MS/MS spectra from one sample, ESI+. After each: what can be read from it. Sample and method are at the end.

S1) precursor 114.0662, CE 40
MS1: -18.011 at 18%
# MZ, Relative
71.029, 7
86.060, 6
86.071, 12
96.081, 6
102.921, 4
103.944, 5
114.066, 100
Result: Ion C4H8N3O+, likely [M+H]+ of C4H7N3O; structure open. RT 6.1 min.

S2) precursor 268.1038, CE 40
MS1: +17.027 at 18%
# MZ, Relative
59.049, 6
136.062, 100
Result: Ion C10H14N5O4+, likely [M+H]+ of C10H13N5O4; structure open. Estimated probability 0.74. RT 6.2 min.
Annotated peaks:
  m/z 59.049 C3H7O+
  m/z 136.062 C5H6N5+
Structure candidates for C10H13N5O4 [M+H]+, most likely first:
  Adenosine, Nc1ncnc2c1ncn2C1OC(CO)C(O)C1O: 21%
  2-(hydroxymethyl)-5-(2-imino-1H-purin-9-yl)oxolane-3,4-diol, N=c1nc2c(c[nH]1)ncn2C1OC(CO)C(O)C1O: 6%
  not listed: 73%

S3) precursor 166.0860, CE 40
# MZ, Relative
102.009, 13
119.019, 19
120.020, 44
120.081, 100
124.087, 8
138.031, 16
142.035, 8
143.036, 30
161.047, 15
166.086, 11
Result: Tentatively Phenylalanine, NC(Cc1ccccc1)C(=O)O or a related isomer (C9H11NO2, [M+H]+). The spectrum may be mixed. RT 6.4 min.

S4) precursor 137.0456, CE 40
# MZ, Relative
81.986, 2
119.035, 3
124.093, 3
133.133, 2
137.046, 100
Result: Ion C5H5N4O+, likely [M+H]+ of C5H4N4O; structure open. The spectrum may be mixed. RT 6.4 min.

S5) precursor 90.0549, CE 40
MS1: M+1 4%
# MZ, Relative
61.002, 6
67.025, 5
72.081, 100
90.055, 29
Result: Ion formula C3H8NO2+; adduct and structure open. A better scan would help confirm this. Some main peaks are unassigned, so the spectrum may be mixed. RT 6.5 min.

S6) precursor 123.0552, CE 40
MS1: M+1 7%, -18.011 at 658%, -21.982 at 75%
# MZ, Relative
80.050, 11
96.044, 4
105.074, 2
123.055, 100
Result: Tentatively Nicotinamide, NC(=O)c1cccnc1 or a related isomer (C6H6N2O, [M+H]+). Likely class: Pyridines and derivatives. Estimated probability 0.53. RT 6.1 min.
Annotated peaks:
  m/z 80.050 C5H6N+
  m/z 96.044 C5H6NO+
  m/z 123.055 C6H7N2O+ (precursor)
Structure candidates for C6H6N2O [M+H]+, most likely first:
  Nicotinamide, NC(=O)c1cccnc1: 45%
  Isonicotinamide, NC(=O)c1ccncc1: 3%
  not listed: 52%

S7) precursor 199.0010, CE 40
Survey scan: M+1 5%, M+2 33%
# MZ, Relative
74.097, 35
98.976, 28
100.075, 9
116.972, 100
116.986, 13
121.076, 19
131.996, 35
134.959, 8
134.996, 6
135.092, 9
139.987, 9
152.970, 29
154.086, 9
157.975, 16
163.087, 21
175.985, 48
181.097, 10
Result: Likely inorganic or metal-containing ion. Estimated probability 0.80. RT 6.2 min.

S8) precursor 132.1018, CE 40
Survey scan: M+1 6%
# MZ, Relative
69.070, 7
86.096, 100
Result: Tentatively Isoleucine, CCC(C)C(N)C(=O)O or a related isomer (C6H13NO2, [M+H]+). Likely class: Carboxylic acids and derivatives. Estimated probability 0.53. RT 6.4 min.
Annotated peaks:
  m/z 69.070 C5H9+
  m/z 86.096 C5H12N+
Structure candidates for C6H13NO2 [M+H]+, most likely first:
  Isoleucine, CCC(C)C(N)C(=O)O: 32%
  Leucine, CC(C)CC(N)C(=O)O: 9%
  Norleucine, CCCCC(N)C(=O)O: 3%
  not listed: 56%

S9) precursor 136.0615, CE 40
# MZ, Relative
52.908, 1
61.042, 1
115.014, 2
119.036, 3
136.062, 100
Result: Ion formula C5H6N5+; adduct and structure open. The spectrum may be mixed. RT 6.6 min.

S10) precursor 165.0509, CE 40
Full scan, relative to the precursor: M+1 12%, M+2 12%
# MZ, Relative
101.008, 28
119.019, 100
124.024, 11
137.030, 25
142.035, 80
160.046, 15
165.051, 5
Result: Probably not a sample metabolite as such: magnesium adduct ion, MgC6H9N2O2+. Estimated probability 0.76. RT 6.1 min.

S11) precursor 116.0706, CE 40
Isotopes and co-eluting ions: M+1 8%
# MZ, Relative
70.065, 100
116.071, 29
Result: Likely Proline, O=C(O)C1CCCN1 or a close isomer (C5H9NO2, [M+H]+). Likely class: Carboxylic acids and derivatives. Estimated probability 0.84. RT 6.1 min.
Annotated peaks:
  m/z 70.065 C4H8N+
  m/z 116.071 C5H10NO2+ (precursor)
Structure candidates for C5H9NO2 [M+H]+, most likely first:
  Proline, O=C(O)C1CCCN1: 49%
  not listed: 51%

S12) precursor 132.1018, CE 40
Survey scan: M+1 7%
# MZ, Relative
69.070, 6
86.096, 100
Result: Tentatively Isoleucine, CCC(C)C(N)C(=O)O or a related isomer (C6H13NO2, [M+H]+). Likely class: Carboxylic acids and derivatives. Estimated probability 0.53. RT 6.2 min.
Annotated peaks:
  m/z 69.070 C5H9+
  m/z 86.096 C5H12N+
Structure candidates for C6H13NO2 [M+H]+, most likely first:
  Isoleucine, CCC(C)C(N)C(=O)O: 32%
  Leucine, CC(C)CC(N)C(=O)O: 9%
  Norleucine, CCCCC(N)C(=O)O: 3%
  not listed: 56%

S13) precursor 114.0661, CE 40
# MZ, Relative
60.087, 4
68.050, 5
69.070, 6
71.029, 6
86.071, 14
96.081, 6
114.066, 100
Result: Ion C4H8N3O+, likely [M+H]+ of C4H7N3O; structure open. RT 6.3 min.

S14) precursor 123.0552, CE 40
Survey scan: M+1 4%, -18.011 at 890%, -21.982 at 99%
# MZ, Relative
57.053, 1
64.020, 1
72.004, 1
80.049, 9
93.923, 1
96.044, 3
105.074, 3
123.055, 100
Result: Ion C6H7N2O+, likely [M+H]+ of C6H6N2O; structure open. A better scan would help confirm this. Estimated probability 0.90. RT 6.3 min.
Annotated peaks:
  m/z 80.049 C5H6N+
  m/z 96.044 C5H6NO+
  m/z 123.055 C6H7N2O+ (precursor)
Structure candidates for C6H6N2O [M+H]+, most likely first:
  Nicotinamide, NC(=O)c1cccnc1: 30%
  Isonicotinamide, NC(=O)c1ccncc1: 28%
  not listed: 42%

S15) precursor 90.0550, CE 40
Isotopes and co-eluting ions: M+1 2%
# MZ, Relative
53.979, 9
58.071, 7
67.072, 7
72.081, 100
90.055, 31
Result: Ion formula C3H8NO2+; adduct and structure open. Some main peaks are unassigned, so the spectrum may be mixed. RT 6.1 min.

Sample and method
Sample origin: Mus musculus
MS platform: Thermo Q Exactive Plus Orbitrap
Sample metadata: material: bone marrow-derived macrophages; treatment: untreated; genotype: wild type; chromatography: HILIC; XBridge Amide (100 x 4.6mm, 3.5um)
Dataset: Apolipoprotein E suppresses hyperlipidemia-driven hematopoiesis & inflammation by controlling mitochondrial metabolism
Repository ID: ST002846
